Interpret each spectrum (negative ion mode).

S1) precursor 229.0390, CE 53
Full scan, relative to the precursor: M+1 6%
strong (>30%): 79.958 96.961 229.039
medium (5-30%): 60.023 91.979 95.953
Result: Reads as calcium adduct ion (CaC8H13O5-). Retention 200 s.

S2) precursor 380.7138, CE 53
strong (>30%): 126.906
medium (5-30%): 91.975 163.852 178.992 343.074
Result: Likely inorganic or metal-containing ion. Retention 200 s.

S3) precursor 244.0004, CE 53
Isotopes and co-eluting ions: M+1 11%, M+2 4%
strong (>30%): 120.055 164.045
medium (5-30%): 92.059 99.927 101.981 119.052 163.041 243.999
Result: Best ion formula, uncertain: C9H7O6S-. What was isolated is the M+1 isotope of that ion. Retention 202 s.

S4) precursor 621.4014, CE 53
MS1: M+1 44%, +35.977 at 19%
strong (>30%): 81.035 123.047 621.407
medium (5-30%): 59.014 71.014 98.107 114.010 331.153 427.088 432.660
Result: No annotation. Retention 203 s.

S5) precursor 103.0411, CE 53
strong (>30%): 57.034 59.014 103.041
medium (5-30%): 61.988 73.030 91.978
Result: No confident match or formula. The spectrum may be mixed. Retention 209 s.

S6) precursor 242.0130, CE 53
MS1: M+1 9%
strong (>30%): 134.026 162.057 [C9H8NO2-] 242.013 [C9H8NO5S- (precursor)]
medium (5-30%): 78.035 [C5H4N-] 79.958 106.031 [C6H4NO-] 120.047 [C7H6NO-] 161.050
weak (<5%): 107.039 133.055 134.062 [C8H8NO-] 144.047
Result: Ion C9H8NO5S-, likely [M-H]- of C9H9NO5S; structure open. Retention 209 s.
Chance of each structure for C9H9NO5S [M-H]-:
C=CC(=O)Nc1ccc(OS(=O)(=O)O)cc1 (in silico) (0.15)
O=C1CCc2cc(OS(=O)(=O)O)ccc2N1 (in silico) (0.05)
other (0.80)

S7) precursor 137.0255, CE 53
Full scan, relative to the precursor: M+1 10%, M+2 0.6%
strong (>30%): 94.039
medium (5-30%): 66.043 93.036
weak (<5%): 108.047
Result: Losses from the precursor: CO2 to 93.036. Retention 209 s.

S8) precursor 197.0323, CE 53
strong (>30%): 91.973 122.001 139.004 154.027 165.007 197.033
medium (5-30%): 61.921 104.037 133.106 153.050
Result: Losses from the precursor: CH4O to 165.007, HNCO to 154.027, C2H5NO2 to 122.001. Retention 210 s.

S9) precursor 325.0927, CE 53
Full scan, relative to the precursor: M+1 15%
strong (>30%): 134.039 [C8H6O2-•] 183.013 325.093 [C15H17O8- (precursor)]
medium (5-30%): 59.014 [C2H3O2-] 71.014 [C3H3O2-] 72.993 [C2HO3-] 75.009 [C2H3O3-] 79.958 85.030 [C4H5O2-] 87.009 [C3H3O3-] 95.015 [C5H3O2-] 99.010 [C4H3O3-] 113.026 119.052 [C8H7O-] 149.062 [C9H9O2-] 175.025 [C6H7O6-] 197.028
weak (<5%): 54.917 57.034 [C3H5O-] 67.019 [C4H3O-] 89.025 [C3H5O3-] 117.021 129.890 153.870 206.888 310.246
Result: Ion C15H17O8-, likely [M-H]- of C15H18O8; structure open. Retention 212 s.
Chance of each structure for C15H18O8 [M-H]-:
4-vinylguaiacol glucuronide, C=Cc1ccc(OC2OC(C(=O)O)C(O)C(O)C2O)c(OC)c1 (0.15)
O=C(O)C1OC(OCC=Cc2ccccc2O)C(O)C(O)C1O (0.03)
other (0.82)

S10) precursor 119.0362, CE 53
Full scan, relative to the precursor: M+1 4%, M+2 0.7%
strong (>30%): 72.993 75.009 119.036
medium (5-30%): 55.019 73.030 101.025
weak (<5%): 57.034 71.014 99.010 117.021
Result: Losses from the precursor: H2O to 101.025. Retention 215 s.

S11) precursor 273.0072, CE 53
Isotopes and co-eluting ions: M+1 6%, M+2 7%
strong (>30%): 133.031 [C8H5O2-] 134.039 [C8H6O2-•] 178.028 [C9H6O4-•] 193.051 [C10H9O4-] 273.007 [C10H9O7S- (precursor)]
medium (5-30%): 79.958 137.026 [C7H5O3-] 139.041 [C7H7O3-]
weak (<5%): 72.979 82.917 106.044 121.030 225.926 248.733
Result: Tentatively ferulic acid 4-sulfate, COc1cc(C=CC(=O)O)ccc1OS(=O)(=O)O (C10H10O7S, [M-H]-). Class: Cinnamic acids and derivatives. Retention 215 s.
Chance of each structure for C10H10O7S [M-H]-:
ferulic acid 4-sulfate, COc1cc(C=CC(=O)O)ccc1OS(=O)(=O)O (0.55)
Isoferulic acid 3-sulfate, COc1ccc(C=CC(=O)O)cc1OS(=O)(=O)O (0.09)
other (0.36)

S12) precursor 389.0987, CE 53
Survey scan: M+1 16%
strong (>30%): 93.035 [C6H5O-] 100.005 [C3H2NO3-] 194.047 [C9H8NO4-]
medium (5-30%): 74.025 [C2H4NO2-] 77.995 91.977 380.201
Result: Best ion formula, uncertain: C18H17N2O8-. Retention 215 s.

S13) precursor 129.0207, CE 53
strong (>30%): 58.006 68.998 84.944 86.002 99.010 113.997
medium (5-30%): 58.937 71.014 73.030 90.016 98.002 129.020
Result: Losses from the precursor: CH2O to 99.010. The spectrum may be mixed. Retention 216 s.

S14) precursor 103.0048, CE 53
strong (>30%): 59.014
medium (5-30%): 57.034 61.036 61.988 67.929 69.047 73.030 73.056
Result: Not annotated. Retention 216 s.

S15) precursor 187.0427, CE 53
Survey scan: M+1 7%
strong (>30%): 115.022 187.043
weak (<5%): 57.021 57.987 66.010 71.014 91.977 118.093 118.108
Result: Tentative formulas, best first: C8H11O3S-, score 0.58. The first would be C8H12O3S as [M-H]-. Retention 219 s.

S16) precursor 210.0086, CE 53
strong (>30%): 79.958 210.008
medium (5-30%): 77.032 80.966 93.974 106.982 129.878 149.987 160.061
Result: Likely inorganic or metal-containing ion. Retention 219 s.

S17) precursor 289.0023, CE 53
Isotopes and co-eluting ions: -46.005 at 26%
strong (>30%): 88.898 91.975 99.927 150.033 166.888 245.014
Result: Likely inorganic or metal-containing ion. Retention 219 s.

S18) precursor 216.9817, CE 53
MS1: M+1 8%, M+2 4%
strong (>30%): 93.035 [C6H5O-] 137.026 [C7H5O3-]
medium (5-30%): 216.982 [C7H5O6S- (precursor)]
weak (<5%): 65.040 96.961 [HO4S-]
Result: Best ion formula, uncertain: C7H5O6S-. Class: Organic sulfuric acids and derivatives. Retention 225 s.
Chance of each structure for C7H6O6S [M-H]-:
4-Hydroxybenzoic acid sulfate, O=C(O)c1ccc(OS(=O)(=O)O)cc1 (0.11)
3-Hydroxybenzoic acid sulfate, O=C(O)c1cccc(OS(=O)(=O)O)c1 (0.10)
other (0.79)

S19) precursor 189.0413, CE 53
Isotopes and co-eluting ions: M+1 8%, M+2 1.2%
strong (>30%): 99.010 [C4H3O3-] 129.021 189.041 [C7H9O6- (precursor)]
medium (5-30%): 58.006 68.998 [C3HO2-] 71.014 [C3H3O2-] 73.030 [C3H5O2-] 86.002 174.018 [C6H6O6-•]
weak (<5%): 72.993 [C2HO3-] 96.994 98.002 113.997
Result: The ion is C7H9O6-. Retention 225 s.

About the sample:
Species: Rattus norvegicus
Mass spectrometer: Thermo Q Exactive Orbitrap
Preparation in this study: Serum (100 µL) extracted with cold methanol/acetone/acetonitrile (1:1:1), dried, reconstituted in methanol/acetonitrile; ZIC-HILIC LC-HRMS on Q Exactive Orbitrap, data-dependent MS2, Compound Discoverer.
Sample: time: 3 weeks treatment; health: control (group housed); treatment: vehicle (saline); material: serum; chromatography: HILIC; SeQuant ZIC-HILIC (150 x 2.1mm,5um)
Project: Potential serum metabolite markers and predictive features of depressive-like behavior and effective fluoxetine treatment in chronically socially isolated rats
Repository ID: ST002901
